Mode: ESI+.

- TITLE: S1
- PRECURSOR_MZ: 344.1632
    174.0898  1000 <C11H12NO+>
    191.0809  984 <C10H11N2O2+>
    215.1163  585 <C13H15N2O+>
    269.1267  499 <C16H17N2O2+ loss of C2H5NO2>
    148.0754  427 <C9H10NO+>
    189.1014  392 <C11H13N2O+>
    216.0982  377 <C8H14N3O4+>
    186.0898  349 <C12H12NO+>
    188.1064  305 <C12H14NO+>
    231.1122  304 <C13H15N2O2+>
    241.1324  299 <C15H17N2O+>
    136.0751  297 <C8H10NO+>
    138.0560  288 <C7H8NO2+>
    226.1106  276
    173.0801  274 <C8H13O4+>
    162.0921  272 <C10H12NO+>
    188.0695  259 <C11H10NO2+>
    213.1005  256 <C13H13N2O+>
    160.0753  241 <C10H10NO+>
    146.0596  239 <C9H8NO+>
    299.1383  219 <C17H19N2O3+ loss of CH3NO>
    190.0870  213 <C11H12NO2+>
Assignment: Ion C18H22N3O4+, likely [M+H]+ of C18H21N3O4; structure open. Confidence 0.72. RT 4.2 min.
Chance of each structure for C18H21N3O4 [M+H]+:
- COc1ccc2[nH]c3c(c2c1)CCN1C(=O)CN(CCO)C(=O)C31C (0.44)
- other (0.56)

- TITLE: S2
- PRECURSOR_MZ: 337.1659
    191.1448  1000 <C13H19O+>
    149.0972  481 <C10H13O+>
    133.0654  388 <C9H9O+>
    161.0618  206
    173.0637  188
    175.1138  173
    171.0499  152
    189.0562  140 <C11H9O3+>
    145.0647  129 <C10H9O+>
    189.0909  112 <C12H13O2+>
    107.0507  106 <C7H7O+>
    203.1080  99 <C13H15O2+>
    231.1048  96
    192.1476  87
    213.0938  81
    105.0670  73
    147.0490  72
    161.0989  69
    189.1262  58 <C13H17O+>
    119.0868  56 <C9H11+>
    150.1020  55
    188.0847  53
Assignment: Ion C18H25O6+, likely [M+H]+ of C18H24O6; structure open. Confidence 0.86. RT 4.5 min.

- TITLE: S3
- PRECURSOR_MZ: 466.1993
    466.1986  1000 <C25H28N3O6+ precursor>
    406.1784  746 <C23H24N3O4+ loss of C2H4O2>
    285.1245  535
    304.1183  514 <C16H18NO5+>
    391.1519  285 <C24H23O5+ loss of CH5N3O>
    389.1502  243 <C23H21N2O4+ loss of C2H7NO2>
    451.1730  233
    225.1014  229 <C14H13N2O+>
    297.1209  209 <C17H17N2O3+>
    163.0850  204 <C9H11N2O+>
    407.1826  201
    271.1057  200 <C15H15N2O3+>
    189.1035  200 <C11H13N2O+>
    392.1563  196 <C22H22N3O4+ loss of C3H6O2>
    343.1298  193
    319.1315  189
    286.1312  189 <C19H16N3+>
    393.1673  188 <C24H25O5+ loss of CH3N3O>
    299.1379  152 <C17H19N2O3+>
    388.1665  149 <C23H22N3O3+ loss of C2H6O3>
    333.1501  146 <C22H21O3+>
    239.1190  145 <C15H15N2O+>
Assignment: Ion C25H28N3O6+, likely [M+H]+ of C25H27N3O6; structure open. Confidence 0.78. RT 4.7 min.
Chance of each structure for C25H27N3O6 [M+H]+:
- Uroerythrin, C=CC1=C(C)C(=O)N=C1C=c1[nH]c(=Cc2[nH]c(O)c(C)c2CCC(=O)O)c(CCC(=O)O)c1C (0.37)
- C=CC1=C(C)C(=O)NC1=Cc1[nH]c(C=C2NC(=O)C(C)=C2CCC(=O)O)c(CCC(=O)O)c1C (0.09)
- C=CC1=C(C)C(=Cc2[nH]c(C=C3NC(=O)C(C)=C3CCC(=O)O)c(CCC(=O)O)c2C)NC1=O (0.08)
- C=CC1=C(C)C(C=c2[nH]c(=Cc3[nH]c(O)c(C)c3CCC(=O)O)c(CCC(=O)O)c2C)=NC1=O (0.07)
- C=Cc1c(C=c2[nH]c(=CC3=NC(=O)C(C)=C3CCC(=O)O)c(CCC(=O)O)c2C)[nH]c(O)c1C (0.05)
- other (0.34)

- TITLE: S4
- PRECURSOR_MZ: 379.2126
    197.0803  1000 <C10H13O4+>
    154.0623  128
    182.0583  114
    169.0861  110 <C9H13O3+>
    198.0835  80
    151.0737  58 <C9H11O2+>
Assignment: Tentatively CCCCCCCCCC(=CC1=C(C)C(=O)C(OC)=C(OC)C1=O)C(=O)O (C21H30O6, [M+H]+). Likely class: Prenol lipids. Confidence 0.51. RT 4.7 min.
Chance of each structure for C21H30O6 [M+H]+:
- CCCCCCCCCC(=CC1=C(C)C(=O)C(OC)=C(OC)C1=O)C(=O)O (0.51)
- other (0.49)

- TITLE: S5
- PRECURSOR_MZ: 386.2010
    114.0543  1000 <C5H8NO2+>
    160.0607  447 <C6H10NO4+>
    142.0501  390 <C6H8NO3+>
    308.1702  353 <C17H26NO2S+ loss of C2H6O3>
    124.0375  323 <C6H6NO2+>
    262.1624  314
    105.0692  301 <C8H9+>
    91.0537  283 <C7H7+>
    117.0677  278 <C9H9+>
    97.0107  277 <C5H5S+>
    129.9969  220 <C4H4NO2S+>
    198.0585  215 <C9H12NO2S+>
    137.0417  193 <C8H9S+>
    140.0332  187 <C6H6NO3+>
    158.0445  178 <C6H8NO4+>
    135.0240  174
    339.1277  174
    145.1022  173 <C11H13+>
    111.0241  171
    85.0106  167 <C4H5S+>
    112.0387  159 <C5H6NO2+>
    322.1853  157 <C18H28NO2S+ loss of CH2O2 + H2O>
Assignment: Best ion formula, uncertain: C19H32NO5S+. The call may need more than this one scan. Confidence 0.53. RT 4.7 min.

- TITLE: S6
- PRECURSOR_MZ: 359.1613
    299.1402  1000 <C17H19N2O3+ loss of C2H4O2>
    225.1024  552 <C14H13N2O+>
    285.1250  528 <C16H17N2O3+ loss of C3H6O2>
    239.1177  473 <C15H15N2O+>
    283.1080  416 <C16H15N2O3+ loss of C3H8O2>
    271.1476  409
    241.0988  357 <C14H13N2O2+>
    282.1123  354 <C17H16NO3+ loss of C2H7NO2>
    241.1369  344
    255.1129  272 <C15H15N2O2+>
    213.1043  266
    227.1178  256 <C14H15N2O+>
    226.1122  220
    267.1136  203 <C16H15N2O2+ loss of C3H8O3>
    211.0890  195
    224.1053  195 <C15H14NO+>
    240.1222  182
    313.1573  164 <C18H21N2O3+ loss of CH2O2>
    300.1425  138
    286.1289  137
    238.1135  119
    359.1608  114 <C19H23N2O5+ precursor>
Assignment: Ion C19H23N2O5+, likely [M+H]+ of C19H22N2O5; structure open. Confidence 0.87. RT 4.7 min.

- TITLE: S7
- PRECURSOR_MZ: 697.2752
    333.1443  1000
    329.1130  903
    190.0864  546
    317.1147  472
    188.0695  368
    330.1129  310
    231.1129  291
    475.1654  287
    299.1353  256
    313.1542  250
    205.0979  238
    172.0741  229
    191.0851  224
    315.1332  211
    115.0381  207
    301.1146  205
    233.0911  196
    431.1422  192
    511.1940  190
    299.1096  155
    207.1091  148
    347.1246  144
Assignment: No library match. No formula scored well. RT 5.0 min.

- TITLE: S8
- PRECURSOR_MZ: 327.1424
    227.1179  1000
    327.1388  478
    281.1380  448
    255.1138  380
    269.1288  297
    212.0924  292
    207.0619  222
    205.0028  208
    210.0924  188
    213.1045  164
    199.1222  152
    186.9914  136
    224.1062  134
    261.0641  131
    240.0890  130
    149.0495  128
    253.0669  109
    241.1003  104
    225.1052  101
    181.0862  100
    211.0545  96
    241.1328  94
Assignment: Composition C14H24NaO7+; not identified further. This ion alone may not settle the call. Some main peaks are unassigned, so the spectrum may be mixed. RT 5.0 min.

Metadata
Organism: Homo sapiens
Mass spectrometer: maXis
Sample: material: plasma
Project: S aureus infection biomarkers
